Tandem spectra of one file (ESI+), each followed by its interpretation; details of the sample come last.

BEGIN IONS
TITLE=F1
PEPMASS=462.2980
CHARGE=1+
308.2948 100 C20H38NO+
290.2843 88 C20H36N+
462.2994 43 precursor
444.2882 41 C23H43NO5P+ loss of H2O
95.0857 24 C7H11+
81.0701 22 C6H9+
67.0546 14 C5H7+
121.1016 13 C9H13+
93.0699 12 C7H9+
69.0703 12 C5H9+
109.1013 12 C8H13+
70.0654 11 C4H8N+
388.2621 11 C20H39NO4P+ loss of C3H6O2
84.0811 11 C5H10N+
END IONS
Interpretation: Likely the lipid LPE O-18:3 (C23H44NO6P, [M+H]+). (p = 0.85). Retention 6.1 min.

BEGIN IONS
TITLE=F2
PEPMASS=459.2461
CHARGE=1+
459.2492 100 precursor
146.9821 46 C2H5NaO4P+
313.2735 28 C19H37O3+
71.0858 5 C5H11+
85.1013 4 C6H13+
57.0704 4 C4H9+
95.0855 3 C7H11+
133.9957 2
227.0867 2
276.1003 2
81.0698 2 C6H9+
END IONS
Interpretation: Best ion formula, uncertain: C21H41NaO7P+. Class: Glycerophospholipids. (p = 0.59). Retention 6.3 min.
Chance of each structure for C21H41O7P [M+Na]+: 12% CCCCCCCCCCCCCCCC(=O)OCC(O)COP1(=O)OCCO1 (in silico) | 88% not listed

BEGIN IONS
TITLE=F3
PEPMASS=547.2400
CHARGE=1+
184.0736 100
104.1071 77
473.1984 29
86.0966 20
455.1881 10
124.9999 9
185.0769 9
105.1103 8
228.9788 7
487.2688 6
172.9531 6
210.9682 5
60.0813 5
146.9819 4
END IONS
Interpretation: Low-mass fragments fit 104.1071 C5H14NO+, 86.0966 C5H12N+. Retention 6.3 min.

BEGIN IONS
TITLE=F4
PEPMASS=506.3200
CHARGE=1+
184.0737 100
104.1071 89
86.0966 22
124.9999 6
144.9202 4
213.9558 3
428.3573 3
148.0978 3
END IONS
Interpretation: Low-mass fragments fit 104.1071 C5H14NO+, 86.0966 C5H12N+. Formula candidates: C25H45N3NaO6+ (84% of fragment height). Retention 5.7 min.

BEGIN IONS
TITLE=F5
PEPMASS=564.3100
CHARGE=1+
146.9819 100 C2H5NaO4P+
86.0966 46 C5H12N+
505.2323 34 C25H39NaO7P+ loss of C3H9N
381.2418 17
104.1072 13 C5H14NO+
91.0545 11 C7H7+
564.3076 11 precursor
93.0701 6 C7H9+
67.0546 5 C5H7+
359.2592 4 C23H35O3+
95.0857 4
506.2378 3
81.0703 3
558.0190 3
END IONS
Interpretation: Likely the lipid LPC 20:5 (C28H48NO7P, [M+Na]+). (p = 0.81). Retention 5.6 min.

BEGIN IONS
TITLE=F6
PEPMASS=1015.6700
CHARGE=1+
184.0736 100 C5H15NO4P+
104.1071 27 C5H14NO+
146.9819 21
86.0966 20 C5H12N+
520.3384 9
518.3218 8
519.3267 7
496.3422 5
313.2734 5 C19H37O3+
459.2507 4
460.2536 4
314.2775 3
72.0813 3
60.0813 3
END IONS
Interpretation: A weak lead: LPC 17:1 or its isomer PC O-17:1, C25H50NO7P, [2M+H]+. Another ion of the same compound would help confirm this. (p = 0.53). Retention 6.1 min.

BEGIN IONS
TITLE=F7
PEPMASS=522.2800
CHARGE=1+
337.2739 100 C21H37O3+
184.0736 63 C5H15NO4P+
81.0701 23 C6H9+
95.0856 20 C7H11+
185.0770 18
67.0547 15 C5H7+
69.0702 14 C5H9+
109.1013 11 C8H13+
338.2772 11
86.0965 9 C5H12N+
83.0859 8 C6H11+
167.9795 8
88.0395 7 C3H6NO2+
55.0547 7 C4H7+
END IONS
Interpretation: A weak lead: LPS 18:2, C24H44NO9P, [M+H]+. (p = 0.53). Retention 5.8 min.

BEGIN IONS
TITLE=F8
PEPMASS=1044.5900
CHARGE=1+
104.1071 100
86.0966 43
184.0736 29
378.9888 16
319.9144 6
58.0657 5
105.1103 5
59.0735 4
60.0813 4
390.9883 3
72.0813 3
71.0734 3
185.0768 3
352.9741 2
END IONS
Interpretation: Low-mass fragments fit 104.1071 C5H14NO+, 86.0966 C5H12N+. Retention 6.3 min.

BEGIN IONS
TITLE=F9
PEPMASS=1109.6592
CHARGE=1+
146.9821 100 C2H5NaO4P+
86.0966 63 C5H12N+
104.1071 38 C5H14NO+
483.2496 19
507.2504 15
566.3210 14
70.0656 12 C4H8N+
542.3240 12
337.2754 10
590.3214 9
531.2506 9
184.0737 8
81.0704 8 C6H9+
407.2563 5
END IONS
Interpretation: Best ion formula, uncertain: C56H100N2NaO14P2+. Class: Glycerophospholipids. (p = 0.85). Retention 6.0 min.

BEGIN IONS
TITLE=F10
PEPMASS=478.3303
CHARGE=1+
86.0967 100 C5H12N+
478.3301 97 precursor
163.0158 31 C5H8O4P+
125.0001 24 C2H6O4P+
337.2743 17 C21H37O3+
419.2563 16 C21H40O6P+ loss of C3H9N
184.0736 10 C5H15NO4P+
95.0857 9 C7H11+
434.2368 8
57.0704 7 C4H9+
71.0859 7 C5H11+
71.0734 7
62.0606 6 C2H8NO+
181.0262 6 C5H10O5P+
END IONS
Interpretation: Likely the lipid LPC 16:0 (C24H50NO7P, [M+H-H2O]+). (p = 0.80). Retention 6.2 min.

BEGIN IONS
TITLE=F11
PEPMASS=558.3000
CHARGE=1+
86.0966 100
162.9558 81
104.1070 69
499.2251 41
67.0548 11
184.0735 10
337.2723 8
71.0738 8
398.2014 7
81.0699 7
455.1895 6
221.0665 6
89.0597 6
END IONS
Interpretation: Low-mass fragments fit 104.1070 C5H14NO+, 89.0597 C4H9O2+, 86.0966 C5H12N+, 81.0699 C6H9+, 67.0548 C5H7+. Retention 5.9 min.

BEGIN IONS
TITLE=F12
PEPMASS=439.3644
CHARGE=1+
439.3648 100 precursor
158.0926 34 C6H12N3O2+
70.0656 24 C4H8N+
175.1194 22 C6H15N4O2+
116.0709 21 C5H10NO2+
112.0871 14 C5H10N3+
422.3357 11
115.0868 11 C5H11N2O+
380.3151 8
60.0561 6
379.3316 5 C23H43N2O2+ loss of CH4N2O
114.1026 3 C5H12N3+
130.0973 2 C5H12N3O+
69.0702 2 C5H9+
END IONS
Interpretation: A weak lead: FA 18:1 amide of arginine, C24H46N4O3, [M+H]+. (p = 0.53). Retention 6.1 min.

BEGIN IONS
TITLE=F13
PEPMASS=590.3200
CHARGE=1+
146.9820 100 C2H5NaO4P+
86.0966 44 C5H12N+
531.2489 30 C27H41NaO7P+ loss of C3H9N
407.2570 23
385.2750 12 C25H37O3+
93.0702 10 C7H9+
104.1071 9 C5H14NO+
91.0543 8 C7H7+
79.0545 8 C6H7+
81.0702 7 C6H9+
67.0548 7 C5H7+
105.0701 6 C8H9+
107.0856 5 C8H11+
95.0857 5 C7H11+
END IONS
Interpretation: A weak lead: LPC 22:6, C30H50NO7P, [M+Na]+. (p = 0.60). Retention 6.0 min.

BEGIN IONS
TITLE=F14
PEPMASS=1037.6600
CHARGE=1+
104.1072 100 C5H14NO+
146.9819 43 C2H5NaO4P+
86.0967 36 C5H12N+
483.2478 24
459.2489 20
518.3221 19 C24H50NNaO7P+
542.3265 15
313.2735 14 C19H37O3+
70.0654 11 C4H8N+
129.1024 5
84.0809 4 C5H10N+
72.0812 4 C4H10N+
120.0807 3
84.0445 3
END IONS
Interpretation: A weak lead: LPC 17:1 or its isomer PC O-17:1, C25H50NO7P, [2M+Na]+. Another ion of the same compound would help confirm this. (p = 0.62). Retention 6.1 min.

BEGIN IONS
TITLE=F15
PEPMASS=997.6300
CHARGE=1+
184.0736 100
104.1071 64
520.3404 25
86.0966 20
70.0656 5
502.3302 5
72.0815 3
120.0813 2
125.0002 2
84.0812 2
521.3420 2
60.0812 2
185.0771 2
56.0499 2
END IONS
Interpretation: Low-mass fragments fit 104.1071 C5H14NO+, 86.0966 C5H12N+, 70.0656 C4H8N+. Retention 6.0 min.

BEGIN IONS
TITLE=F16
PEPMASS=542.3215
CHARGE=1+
104.1071 100 C5H14NO+
483.2489 33 C23H41NaO7P+ loss of C3H9N
146.9820 21 C2H5NaO4P+
86.0966 17 C5H12N+
542.3223 6 precursor
337.2740 5 C21H37O3+
484.2519 4
105.1104 2
81.0701 2
95.0855 2
67.0548 2
60.0813 1
69.0704 1
END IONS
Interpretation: C26H50NNaO7P+; most likely C26H50NO7P as [M+Na]+. No structure assigned. Class: Glycerophospholipids. (p = 0.97). Retention 6.1 min.

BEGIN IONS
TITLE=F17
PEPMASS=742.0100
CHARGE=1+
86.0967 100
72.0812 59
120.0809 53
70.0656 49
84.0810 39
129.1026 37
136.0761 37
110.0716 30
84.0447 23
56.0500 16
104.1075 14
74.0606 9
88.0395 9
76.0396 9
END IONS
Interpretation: Low-mass fragments fit 136.0761 C8H10NO+, 120.0809 C8H10N+, 110.0716 C5H8N3+, 104.1075 C5H14NO+, 88.0395 C3H6NO2+, 86.0967 C5H12N+, 84.0810 C5H10N+, 84.0447 C4H6NO+, 76.0396 C2H6NO2+, 74.0606 C3H8NO+, 72.0812 C4H10N+, 70.0656 C4H8N+, 56.0500 C3H6N+. Retention 5.8 min.

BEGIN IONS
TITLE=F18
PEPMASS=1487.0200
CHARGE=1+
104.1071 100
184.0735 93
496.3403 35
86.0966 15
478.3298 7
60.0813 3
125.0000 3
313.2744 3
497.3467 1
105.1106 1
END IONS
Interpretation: Low-mass fragments fit 104.1071 C5H14NO+, 86.0966 C5H12N+. Retention 6.2 min.

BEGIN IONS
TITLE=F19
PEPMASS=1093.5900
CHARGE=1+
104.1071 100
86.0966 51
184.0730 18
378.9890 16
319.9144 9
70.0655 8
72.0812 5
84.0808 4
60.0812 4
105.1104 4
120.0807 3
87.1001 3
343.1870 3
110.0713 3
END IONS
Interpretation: Low-mass fragments fit 104.1071 C5H14NO+, 86.0966 C5H12N+, 70.0655 C4H8N+. Retention 6.0 min.

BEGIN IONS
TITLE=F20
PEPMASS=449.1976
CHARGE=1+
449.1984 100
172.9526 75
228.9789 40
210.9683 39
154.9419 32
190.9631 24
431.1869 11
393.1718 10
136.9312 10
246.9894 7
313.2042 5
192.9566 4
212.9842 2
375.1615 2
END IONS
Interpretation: Neutral losses: H2O to 431.1869. Formula candidates: C22H34NaO6S+ (80% of fragment height). Retention 6.2 min.

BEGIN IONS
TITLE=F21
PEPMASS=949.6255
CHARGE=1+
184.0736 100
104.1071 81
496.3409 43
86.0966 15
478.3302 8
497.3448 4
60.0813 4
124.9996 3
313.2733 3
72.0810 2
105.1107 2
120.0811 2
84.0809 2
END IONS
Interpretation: Low-mass fragments fit 104.1071 C5H14NO+, 86.0966 C5H12N+. Retention 6.2 min.

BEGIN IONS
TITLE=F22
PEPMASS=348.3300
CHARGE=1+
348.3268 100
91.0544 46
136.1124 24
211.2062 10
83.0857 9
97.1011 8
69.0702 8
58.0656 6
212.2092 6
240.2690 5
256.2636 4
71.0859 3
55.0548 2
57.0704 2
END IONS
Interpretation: Low-mass fragments fit 136.1124 C9H14N+, 97.1011 C7H13+, 91.0544 C7H7+, 83.0857 C6H11+, 71.0859 C5H11+, 69.0702 C5H9+, 58.0656 C3H8N+, 55.0548 C4H7+. Retention 5.7 min.

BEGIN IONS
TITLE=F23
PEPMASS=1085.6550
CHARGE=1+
146.9820 100 C2H5NaO4P+
86.0966 48 C5H12N+
542.3231 24
483.2495 21
566.3239 18
507.2503 18
104.1071 17 C5H14NO+
337.2743 12
383.2561 6
184.0738 6
95.0855 5 C7H11+
70.0655 4 C4H8N+
69.0703 4
81.0702 4
END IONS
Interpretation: A weak lead: LPC 19:3, C27H50NO7P, [2M+Na]+. Another ion of the same compound would help confirm this. (p = 0.67). Retention 5.9 min.

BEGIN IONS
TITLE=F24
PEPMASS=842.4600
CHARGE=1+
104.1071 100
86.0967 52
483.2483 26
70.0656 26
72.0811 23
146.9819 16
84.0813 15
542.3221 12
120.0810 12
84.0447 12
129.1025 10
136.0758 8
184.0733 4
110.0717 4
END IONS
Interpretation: Low-mass fragments fit 136.0758 C8H10NO+, 120.0810 C8H10N+, 104.1071 C5H14NO+, 86.0967 C5H12N+, 84.0813 C5H10N+, 84.0447 C4H6NO+, 72.0811 C4H10N+, 70.0656 C4H8N+. Retention 6.1 min.

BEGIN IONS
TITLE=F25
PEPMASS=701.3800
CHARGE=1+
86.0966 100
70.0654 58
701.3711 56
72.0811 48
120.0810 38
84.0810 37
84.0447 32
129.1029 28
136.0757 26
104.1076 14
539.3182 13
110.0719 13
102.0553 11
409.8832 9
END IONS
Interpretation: Low-mass fragments fit 136.0757 C8H10NO+, 120.0810 C8H10N+, 104.1076 C5H14NO+, 102.0553 C4H8NO2+, 86.0966 C5H12N+, 84.0810 C5H10N+, 84.0447 C4H6NO+, 72.0811 C4H10N+, 70.0654 C4H8N+. Retention 5.8 min.

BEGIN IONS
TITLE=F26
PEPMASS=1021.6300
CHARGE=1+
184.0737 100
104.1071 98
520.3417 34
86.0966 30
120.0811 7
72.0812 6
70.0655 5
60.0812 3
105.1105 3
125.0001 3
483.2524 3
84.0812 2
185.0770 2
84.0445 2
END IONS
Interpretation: Low-mass fragments fit 120.0811 C8H10N+, 104.1071 C5H14NO+, 86.0966 C5H12N+, 72.0812 C4H10N+, 70.0655 C4H8N+. Retention 6.0 min.

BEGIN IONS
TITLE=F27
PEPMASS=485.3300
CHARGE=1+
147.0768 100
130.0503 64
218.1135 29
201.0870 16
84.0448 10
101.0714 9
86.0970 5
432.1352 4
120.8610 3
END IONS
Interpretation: Low-mass fragments fit 147.0768 C5H11N2O3+, 130.0503 C5H8NO3+, 101.0714 C4H9N2O+, 84.0448 C4H6NO+. Retention 5.7 min.

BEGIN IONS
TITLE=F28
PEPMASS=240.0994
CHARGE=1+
240.0999 100 precursor
125.0000 67 C2H6O4P+
86.0966 62 C5H12N+
181.0263 45 C5H10O5P+ loss of C3H9N
184.0735 5 C5H15NO4P+ loss of C3H4O
98.9842 2
57.0703 2
71.0733 2
104.1071 1
71.0858 1
95.0857 1
87.0999 1
81.0701 1
67.0545 1
END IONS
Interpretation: Tentatively C[N+](C)(C)CCOP(=O)(O)OCCC=O or a related isomer (C8H19NO5P, [M]+). Class: Organic phosphoric acids and derivatives. (p = 0.50). Retention 6.1 min.
Chance of each structure: 30% Glycero-3-phosphocholine, C[N+](C)(C)CCOP(=O)([O-])OCC(O)CO as [M+H-H2O]+ | 21% C[N+](C)(C)CCOP(=O)(O)OCCC=O as [M]+ | 6% C[N+](C)(C)CCOP(=O)([O-])OCC1CO1 as [M+H]+ | 6% 2-oxopropyl 2-(trimethylazaniumyl)ethyl phosphate, CC(=O)COP(=O)([O-])OCC[N+](C)(C)C as [M]+ | 37% not listed

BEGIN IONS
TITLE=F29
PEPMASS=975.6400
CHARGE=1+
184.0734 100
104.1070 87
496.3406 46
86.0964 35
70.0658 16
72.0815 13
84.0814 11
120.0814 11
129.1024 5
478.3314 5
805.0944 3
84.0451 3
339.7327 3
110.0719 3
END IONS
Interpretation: Low-mass fragments fit 120.0814 C8H10N+, 104.1070 C5H14NO+, 86.0964 C5H12N+, 84.0814 C5H10N+, 72.0815 C4H10N+, 70.0658 C4H8N+. Retention 6.3 min.

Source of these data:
Sample origin: Mus musculus
MS platform: Q Exactive
Study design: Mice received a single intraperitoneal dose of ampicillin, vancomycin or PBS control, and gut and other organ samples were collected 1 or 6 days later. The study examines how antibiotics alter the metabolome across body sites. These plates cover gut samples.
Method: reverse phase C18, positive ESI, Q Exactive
Extract: methanol-water (1:1)
Data set: ABX 3D Mouse Plates 1-16
